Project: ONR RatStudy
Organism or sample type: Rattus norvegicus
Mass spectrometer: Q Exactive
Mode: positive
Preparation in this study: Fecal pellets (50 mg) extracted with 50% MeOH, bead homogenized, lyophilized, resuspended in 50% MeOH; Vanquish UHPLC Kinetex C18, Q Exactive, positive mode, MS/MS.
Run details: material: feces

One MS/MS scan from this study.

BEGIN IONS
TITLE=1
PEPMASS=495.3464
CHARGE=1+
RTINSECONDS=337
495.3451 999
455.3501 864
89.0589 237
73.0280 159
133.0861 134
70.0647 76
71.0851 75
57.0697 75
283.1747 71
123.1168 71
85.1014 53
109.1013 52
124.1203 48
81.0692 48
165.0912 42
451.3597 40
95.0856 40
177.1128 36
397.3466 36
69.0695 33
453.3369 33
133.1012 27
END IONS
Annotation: Best ion formula, uncertain: C30H48NaO4+. This ion alone may not settle the call. (p = 0.70).
Peak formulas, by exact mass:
  495.3451 C30H48NaO4+ precursor
  165.0912 C10H13O2+
  123.1168 C9H15+
  109.1013 C8H13+
  95.0856 C7H11+
  85.1014 C6H13+
  81.0692 C6H9+
  73.0280 C3H5O2+
  71.0851 C5H11+
  57.0697 C4H9+
